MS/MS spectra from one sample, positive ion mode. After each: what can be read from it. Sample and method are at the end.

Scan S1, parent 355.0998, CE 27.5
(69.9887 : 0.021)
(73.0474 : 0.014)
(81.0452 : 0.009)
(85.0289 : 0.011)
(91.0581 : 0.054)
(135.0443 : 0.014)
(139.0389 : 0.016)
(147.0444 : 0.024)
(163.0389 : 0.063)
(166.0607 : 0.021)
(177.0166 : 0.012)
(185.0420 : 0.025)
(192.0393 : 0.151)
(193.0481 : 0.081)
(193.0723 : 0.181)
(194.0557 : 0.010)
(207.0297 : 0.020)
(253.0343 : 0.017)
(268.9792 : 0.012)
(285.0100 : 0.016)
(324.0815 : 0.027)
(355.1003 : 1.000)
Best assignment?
Mass differences fit C6H10O5 to 193.0481. Peaks explained: 253.0343 C11H9O7+, 193.0481 C8H10NaO4+, 185.0420 C6H10NaO5+, 163.0389 C9H7O3+, 147.0444 C9H7O2+, 139.0389 C7H7O3+. Likely formula C14H20O9 ([M+Na]+, ion C14H20NaO9+).
Chance of each structure for C14H20O9 [M+Na]+: COc1ccc(O)c(OC2OC(CO)C(O)C(O)C2O)c1OC: 0.08 | Leonuriside A, COc1cc(O)cc(OC)c1OC1OC(CO)C(O)C(O)C1O: 0.04 | none of these: 0.88

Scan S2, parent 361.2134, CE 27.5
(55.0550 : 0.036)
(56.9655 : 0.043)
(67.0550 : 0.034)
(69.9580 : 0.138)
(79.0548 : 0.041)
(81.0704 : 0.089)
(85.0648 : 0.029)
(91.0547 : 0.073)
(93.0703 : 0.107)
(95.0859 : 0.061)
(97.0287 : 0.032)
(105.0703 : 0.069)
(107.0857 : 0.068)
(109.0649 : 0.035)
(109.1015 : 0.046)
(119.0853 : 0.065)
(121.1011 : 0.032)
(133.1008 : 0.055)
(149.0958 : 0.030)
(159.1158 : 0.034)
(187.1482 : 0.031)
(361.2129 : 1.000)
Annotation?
Fragments: 105.0703 C8H9+, 93.0703 C7H9+, 91.0547 C7H7+, 81.0704 C6H9+. Best ion formula, uncertain: C20H34KO3+.

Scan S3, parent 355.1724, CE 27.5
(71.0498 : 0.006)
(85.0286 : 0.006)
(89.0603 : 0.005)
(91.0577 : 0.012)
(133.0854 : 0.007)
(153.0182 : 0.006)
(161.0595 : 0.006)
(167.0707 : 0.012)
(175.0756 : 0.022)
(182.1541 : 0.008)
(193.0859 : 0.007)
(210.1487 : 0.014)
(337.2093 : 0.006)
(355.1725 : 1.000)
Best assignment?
Low-mass fragments fit 89.0603 C4H9O2+, 85.0286 C4H5O2+. Commonly read as 89.0603 (polyethylene glycol unit), though other structures fit.

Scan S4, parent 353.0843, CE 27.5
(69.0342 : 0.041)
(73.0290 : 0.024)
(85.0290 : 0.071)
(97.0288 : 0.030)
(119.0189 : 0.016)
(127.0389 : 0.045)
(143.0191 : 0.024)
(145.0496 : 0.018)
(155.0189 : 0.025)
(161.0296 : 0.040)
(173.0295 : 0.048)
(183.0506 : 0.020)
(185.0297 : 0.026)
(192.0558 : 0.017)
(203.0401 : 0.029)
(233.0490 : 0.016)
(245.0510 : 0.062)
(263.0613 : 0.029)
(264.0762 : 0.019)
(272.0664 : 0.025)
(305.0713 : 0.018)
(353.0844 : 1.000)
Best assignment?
Low-mass fragments fit 145.0496 C6H9O4+, 127.0389 C6H7O3+, 97.0288 C5H5O2+, 85.0290 C4H5O2+, 73.0290 C3H5O2+.

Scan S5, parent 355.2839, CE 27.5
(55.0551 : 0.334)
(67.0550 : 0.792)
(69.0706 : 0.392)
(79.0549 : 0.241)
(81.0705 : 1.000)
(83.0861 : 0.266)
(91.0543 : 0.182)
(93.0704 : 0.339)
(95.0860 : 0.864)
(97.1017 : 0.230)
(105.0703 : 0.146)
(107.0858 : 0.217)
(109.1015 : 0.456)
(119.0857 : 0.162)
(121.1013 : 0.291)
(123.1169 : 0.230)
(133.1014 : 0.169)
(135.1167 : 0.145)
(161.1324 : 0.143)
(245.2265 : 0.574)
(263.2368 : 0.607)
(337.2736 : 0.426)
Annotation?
Mass differences fit H2O to 337.2736. Likely formula C21H38O4 ([M+H]+, ion C21H39O4+).

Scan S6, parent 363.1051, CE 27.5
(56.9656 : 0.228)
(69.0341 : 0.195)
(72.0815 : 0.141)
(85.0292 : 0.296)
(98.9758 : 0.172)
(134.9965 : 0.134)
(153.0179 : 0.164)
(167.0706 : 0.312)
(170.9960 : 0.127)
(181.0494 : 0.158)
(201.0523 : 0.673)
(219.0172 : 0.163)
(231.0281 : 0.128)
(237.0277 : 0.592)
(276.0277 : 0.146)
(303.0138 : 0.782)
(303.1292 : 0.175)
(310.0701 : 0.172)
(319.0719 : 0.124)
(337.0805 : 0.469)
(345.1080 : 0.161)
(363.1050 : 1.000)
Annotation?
Mass differences fit C6H10O5 to 201.0523. Assigned ions: 201.0523 C10H10NaO3+, 167.0706 C9H11O3+. Best ion formula, uncertain: C16H20NaO8+.

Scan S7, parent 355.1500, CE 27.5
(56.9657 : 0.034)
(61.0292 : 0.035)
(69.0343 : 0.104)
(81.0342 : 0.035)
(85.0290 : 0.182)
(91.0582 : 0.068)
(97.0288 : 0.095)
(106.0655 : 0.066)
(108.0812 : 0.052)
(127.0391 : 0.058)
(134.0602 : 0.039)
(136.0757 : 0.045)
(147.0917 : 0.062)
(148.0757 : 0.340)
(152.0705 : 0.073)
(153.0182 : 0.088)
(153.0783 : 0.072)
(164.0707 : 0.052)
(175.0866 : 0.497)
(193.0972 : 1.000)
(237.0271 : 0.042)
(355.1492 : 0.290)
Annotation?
Mass differences fit C6H10O5 to 193.0972, C6H12O6 to 175.0866. Assigned ions: 193.0972 C10H13N2O2+, 175.0866 C10H11N2O+, 148.0757 C9H10NO+, 97.0288 C5H5O2+, 85.0290 C4H5O2+, 69.0343 C4H5O+. Best ion formula, uncertain: C16H23N2O7+.

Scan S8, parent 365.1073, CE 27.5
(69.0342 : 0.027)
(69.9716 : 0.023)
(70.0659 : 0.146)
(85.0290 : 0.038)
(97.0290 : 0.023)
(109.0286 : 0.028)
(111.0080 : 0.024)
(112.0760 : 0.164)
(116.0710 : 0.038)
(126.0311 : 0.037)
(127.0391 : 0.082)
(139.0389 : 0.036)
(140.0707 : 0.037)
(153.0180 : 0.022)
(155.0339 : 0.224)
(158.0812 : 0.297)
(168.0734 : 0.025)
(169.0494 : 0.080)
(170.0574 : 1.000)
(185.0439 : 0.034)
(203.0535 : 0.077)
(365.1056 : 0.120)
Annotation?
Low-mass fragments fit 158.0812 C7H12NO3+, 155.0339 C7H7O4+, 127.0391 C6H7O3+, 112.0760 C6H10NO+.

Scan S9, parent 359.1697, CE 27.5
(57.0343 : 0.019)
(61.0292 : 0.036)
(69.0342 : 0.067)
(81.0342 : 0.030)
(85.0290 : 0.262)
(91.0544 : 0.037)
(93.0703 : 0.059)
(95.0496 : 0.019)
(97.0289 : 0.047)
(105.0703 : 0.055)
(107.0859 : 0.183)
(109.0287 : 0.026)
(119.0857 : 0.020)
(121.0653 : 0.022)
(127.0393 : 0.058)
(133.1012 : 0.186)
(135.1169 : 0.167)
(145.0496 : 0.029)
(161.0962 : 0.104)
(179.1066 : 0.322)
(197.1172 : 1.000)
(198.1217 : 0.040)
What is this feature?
Mass differences fit C6H10O5 to 197.1172, C6H12O6 to 179.1066. Peaks explained: 197.1172 C11H17O3+, 179.1066 C11H15O2+. Tentatively CC1(C)CC(OC2OC(CO)C(O)C(O)C2O)CC2(C)OC(=O)C=C12 or a related isomer (C17H26O8, [M+H]+). Likely class: Organooxygen compounds.
Chance of each structure for C17H26O8 [M+H]+: CC1(C)CC(OC2OC(CO)C(O)C(O)C2O)CC2(C)OC(=O)C=C12: 0.61 | none of these: 0.39

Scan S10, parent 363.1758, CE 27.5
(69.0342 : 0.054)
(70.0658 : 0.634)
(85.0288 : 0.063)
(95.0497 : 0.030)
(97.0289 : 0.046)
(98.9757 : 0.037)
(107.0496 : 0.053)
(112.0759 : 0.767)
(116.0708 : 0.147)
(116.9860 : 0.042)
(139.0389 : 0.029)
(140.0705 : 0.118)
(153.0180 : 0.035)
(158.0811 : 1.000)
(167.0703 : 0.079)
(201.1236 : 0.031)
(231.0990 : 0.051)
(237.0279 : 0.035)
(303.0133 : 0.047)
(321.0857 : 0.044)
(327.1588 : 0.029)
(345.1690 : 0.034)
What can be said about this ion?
Fragments: 158.0811 C7H12NO3+, 116.0708 C5H10NO2+, 112.0759 C6H10NO+, 70.0658 C4H8N+. Best ion formula, uncertain: C15H27N2O8+.

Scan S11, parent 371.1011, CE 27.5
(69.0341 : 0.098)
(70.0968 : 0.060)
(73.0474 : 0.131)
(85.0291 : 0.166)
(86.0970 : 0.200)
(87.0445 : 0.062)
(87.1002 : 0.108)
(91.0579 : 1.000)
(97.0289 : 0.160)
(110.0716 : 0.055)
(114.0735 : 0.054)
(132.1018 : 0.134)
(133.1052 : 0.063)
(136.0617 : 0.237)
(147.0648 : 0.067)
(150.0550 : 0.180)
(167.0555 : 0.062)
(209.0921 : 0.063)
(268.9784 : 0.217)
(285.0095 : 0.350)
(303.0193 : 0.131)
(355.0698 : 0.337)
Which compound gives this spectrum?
Low-mass fragments fit 136.0617 C5H6N5+, 132.1018 C6H14NO2+, 110.0716 C5H8N3+, 97.0289 C5H5O2+, 87.0445 C4H7O2+, 86.0970 C5H12N+, 85.0291 C4H5O2+, 69.0341 C4H5O+. Commonly read as 136.0617 (protonated adenine), 86.0970 (leucine or isoleucine immonium), though other structures fit.

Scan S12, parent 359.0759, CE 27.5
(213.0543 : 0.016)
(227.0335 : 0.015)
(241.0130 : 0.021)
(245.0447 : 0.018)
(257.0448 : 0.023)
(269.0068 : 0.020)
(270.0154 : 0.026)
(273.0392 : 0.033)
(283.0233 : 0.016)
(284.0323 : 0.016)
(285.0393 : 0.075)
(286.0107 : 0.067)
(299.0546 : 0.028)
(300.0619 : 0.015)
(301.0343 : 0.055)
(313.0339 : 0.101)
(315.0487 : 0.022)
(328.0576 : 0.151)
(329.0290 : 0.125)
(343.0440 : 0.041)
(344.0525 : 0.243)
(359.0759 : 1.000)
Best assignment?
Mass differences fit C2H6O to 313.0339, C2H4O2 to 299.0546. Main product ions: 329.0290 C16H9O8+, 313.0339 C16H9O7+, 301.0343 C15H9O7+, 285.0393 C15H9O6+. Tentatively COc1cc2c(=O)oc3c(OC)c(OC)cc4c(=O)oc(c1OC)c2c34 or a related isomer (C18H14O8, [M+H]+).
Chance of each structure for C18H14O8 [M+H]+: COc1cc2c(=O)oc3c(OC)c(OC)cc4c(=O)oc(c1OC)c2c34: 0.14 | none of these: 0.86

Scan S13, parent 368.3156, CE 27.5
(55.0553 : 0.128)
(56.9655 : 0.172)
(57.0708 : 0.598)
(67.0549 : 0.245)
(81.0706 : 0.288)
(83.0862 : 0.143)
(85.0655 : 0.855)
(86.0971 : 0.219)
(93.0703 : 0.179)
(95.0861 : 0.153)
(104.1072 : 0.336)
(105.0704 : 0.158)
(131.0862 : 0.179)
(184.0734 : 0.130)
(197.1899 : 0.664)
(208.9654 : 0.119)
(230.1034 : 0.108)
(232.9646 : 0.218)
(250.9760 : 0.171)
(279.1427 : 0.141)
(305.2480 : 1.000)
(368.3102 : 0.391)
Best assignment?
Fragments: 305.2480 C20H33O2+, 197.1899 C13H25O+, 85.0655 C5H9O+, 57.0708 C4H9+. Best ion formula, uncertain: C22H42NO3+.

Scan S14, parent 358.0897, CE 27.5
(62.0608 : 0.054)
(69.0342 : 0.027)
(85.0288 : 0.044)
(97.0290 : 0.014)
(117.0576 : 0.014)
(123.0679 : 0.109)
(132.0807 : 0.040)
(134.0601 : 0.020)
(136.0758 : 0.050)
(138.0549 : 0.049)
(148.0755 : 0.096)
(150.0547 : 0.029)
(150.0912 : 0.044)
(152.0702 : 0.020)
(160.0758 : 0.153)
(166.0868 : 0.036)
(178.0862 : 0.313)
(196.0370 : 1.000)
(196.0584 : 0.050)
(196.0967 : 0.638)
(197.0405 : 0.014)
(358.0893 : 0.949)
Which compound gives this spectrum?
Mass differences fit C6H10O5 to 196.0370. Candidate ion formulas, none certain: C11H21NO10P+ (96% of fragment height); C16H17NNaO7+ (96% of fragment height). If C11H21NO10P+: assigned ions: 196.0967 C10H14NO3+, 196.0370 C5H11NO5P+, 178.0862 C10H12NO2+, 160.0758 C10H10NO+, 148.0755 C9H10NO+, 62.0608 C2H8NO+.

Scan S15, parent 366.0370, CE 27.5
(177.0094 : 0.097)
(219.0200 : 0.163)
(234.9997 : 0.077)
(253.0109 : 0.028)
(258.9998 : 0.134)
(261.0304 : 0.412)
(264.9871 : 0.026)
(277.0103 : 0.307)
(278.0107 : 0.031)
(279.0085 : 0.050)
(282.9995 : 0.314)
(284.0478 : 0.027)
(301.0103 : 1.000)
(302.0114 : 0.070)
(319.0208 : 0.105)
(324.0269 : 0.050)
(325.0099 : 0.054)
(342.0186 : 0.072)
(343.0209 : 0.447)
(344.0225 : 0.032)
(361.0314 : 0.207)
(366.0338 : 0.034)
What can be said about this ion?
Likely metal adduct ion.

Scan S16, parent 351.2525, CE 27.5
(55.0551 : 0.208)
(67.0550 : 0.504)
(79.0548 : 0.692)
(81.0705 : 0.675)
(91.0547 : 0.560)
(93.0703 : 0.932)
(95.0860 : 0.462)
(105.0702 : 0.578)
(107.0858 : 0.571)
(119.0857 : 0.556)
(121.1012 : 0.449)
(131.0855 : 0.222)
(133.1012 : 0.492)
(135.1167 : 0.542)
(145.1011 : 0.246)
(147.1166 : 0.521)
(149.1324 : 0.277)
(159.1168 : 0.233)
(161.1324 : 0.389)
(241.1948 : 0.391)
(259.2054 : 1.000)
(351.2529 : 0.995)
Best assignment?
Main product ions: 259.2054 C18H27O+, 93.0703 C7H9+. Likely formula C21H34O4 ([M+H]+, ion C21H35O4+).

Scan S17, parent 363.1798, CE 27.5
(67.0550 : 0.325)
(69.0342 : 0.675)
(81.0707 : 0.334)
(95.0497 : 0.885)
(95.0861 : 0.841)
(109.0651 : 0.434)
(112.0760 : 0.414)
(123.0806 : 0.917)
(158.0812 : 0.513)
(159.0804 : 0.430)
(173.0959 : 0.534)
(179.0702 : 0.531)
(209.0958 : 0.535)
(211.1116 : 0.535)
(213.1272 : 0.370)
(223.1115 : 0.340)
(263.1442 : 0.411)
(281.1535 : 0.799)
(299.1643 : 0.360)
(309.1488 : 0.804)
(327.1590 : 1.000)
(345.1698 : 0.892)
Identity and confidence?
Mass differences fit H2O to 345.1698, 2 H2O to 327.1590, 3 H2O to 309.1488, CH2O2 + H2O to 299.1643. Low-mass fragments fit 158.0812 C7H12NO3+, 123.0806 C8H11O+, 112.0760 C6H10NO+, 109.0651 C7H9O+, 95.0861 C7H11+, 95.0497 C6H7O+.

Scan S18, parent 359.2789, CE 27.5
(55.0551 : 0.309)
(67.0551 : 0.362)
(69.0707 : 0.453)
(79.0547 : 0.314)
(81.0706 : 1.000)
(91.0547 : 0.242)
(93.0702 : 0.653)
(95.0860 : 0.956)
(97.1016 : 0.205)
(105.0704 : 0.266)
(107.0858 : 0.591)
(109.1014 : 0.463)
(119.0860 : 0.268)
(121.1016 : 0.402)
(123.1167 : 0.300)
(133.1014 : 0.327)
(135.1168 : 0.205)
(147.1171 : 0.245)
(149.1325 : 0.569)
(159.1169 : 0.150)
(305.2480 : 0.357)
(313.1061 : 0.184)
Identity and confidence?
Mass differences fit 3 H2O to 305.2480. Assigned ions: 149.1325 C11H17+, 109.1014 C8H13+, 107.0858 C8H11+, 95.0860 C7H11+, 93.0702 C7H9+, 81.0706 C6H9+. Likely formula C20H38O5 ([M+H]+, ion C20H39O5+).

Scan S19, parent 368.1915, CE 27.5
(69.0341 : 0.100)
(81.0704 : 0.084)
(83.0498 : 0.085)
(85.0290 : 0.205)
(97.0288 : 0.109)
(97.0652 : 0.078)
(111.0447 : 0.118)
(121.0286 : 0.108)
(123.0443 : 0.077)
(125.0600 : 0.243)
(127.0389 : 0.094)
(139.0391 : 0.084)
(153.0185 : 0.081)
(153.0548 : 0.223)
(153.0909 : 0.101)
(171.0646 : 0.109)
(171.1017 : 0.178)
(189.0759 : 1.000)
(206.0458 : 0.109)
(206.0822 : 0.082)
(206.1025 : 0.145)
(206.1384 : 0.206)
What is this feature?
Mass differences fit C6H10O5 to 206.1384. Fragments: 206.1384 C9H20NO4+, 189.0759 C8H13O5+, 153.0548 C8H9O3+, 125.0600 C7H9O2+. Best ion formula, uncertain: C15H30NO9+.

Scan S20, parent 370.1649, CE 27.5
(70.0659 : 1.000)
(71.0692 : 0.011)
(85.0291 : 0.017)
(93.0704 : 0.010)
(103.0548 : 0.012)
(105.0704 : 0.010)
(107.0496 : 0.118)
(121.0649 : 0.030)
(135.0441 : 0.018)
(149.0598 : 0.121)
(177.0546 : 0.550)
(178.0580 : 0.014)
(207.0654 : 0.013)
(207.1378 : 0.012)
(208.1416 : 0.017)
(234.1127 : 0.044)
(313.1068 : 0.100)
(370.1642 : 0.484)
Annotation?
Assigned ions: 177.0546 C10H9O3+, 70.0659 C4H8N+. Best ion formula, uncertain: C21H24NO5+.

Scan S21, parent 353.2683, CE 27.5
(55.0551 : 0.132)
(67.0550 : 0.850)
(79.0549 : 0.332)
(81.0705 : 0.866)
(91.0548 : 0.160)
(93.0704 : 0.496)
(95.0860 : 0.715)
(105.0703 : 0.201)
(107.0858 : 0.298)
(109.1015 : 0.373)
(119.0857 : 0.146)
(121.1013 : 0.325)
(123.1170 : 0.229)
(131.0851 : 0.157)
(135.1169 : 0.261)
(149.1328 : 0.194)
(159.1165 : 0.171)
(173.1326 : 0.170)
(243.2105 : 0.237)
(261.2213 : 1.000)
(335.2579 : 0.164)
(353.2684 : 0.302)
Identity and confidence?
Mass differences fit H2O to 335.2579. Fragments: 261.2213 C18H29O+, 81.0705 C6H9+, 67.0550 C5H7+. Tentatively the lipid MG 18:3 (C21H36O4, [M+H]+).

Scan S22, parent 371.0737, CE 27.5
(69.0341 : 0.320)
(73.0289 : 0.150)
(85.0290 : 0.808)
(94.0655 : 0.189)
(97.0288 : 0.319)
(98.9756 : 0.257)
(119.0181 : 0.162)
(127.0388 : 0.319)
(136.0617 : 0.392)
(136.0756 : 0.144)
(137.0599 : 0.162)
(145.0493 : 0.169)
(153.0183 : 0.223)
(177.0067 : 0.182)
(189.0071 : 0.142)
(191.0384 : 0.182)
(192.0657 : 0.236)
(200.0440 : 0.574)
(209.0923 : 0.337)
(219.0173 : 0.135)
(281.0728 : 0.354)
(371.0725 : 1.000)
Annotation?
Low-mass fragments fit 136.0756 C8H10NO+, 136.0617 C5H6N5+, 127.0388 C6H7O3+, 97.0288 C5H5O2+, 94.0655 C6H8N+, 85.0290 C4H5O2+, 73.0289 C3H5O2+, 69.0341 C4H5O+. Commonly read as 136.0756 (tyrosine immonium), 136.0617 (protonated adenine), though other structures fit.

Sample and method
Source given for the study: Vernicia fordii
Acquired on: Q Exactive
Data set: Reference metabolome of Vernicia fordii, several tissues, redundant spectra removed
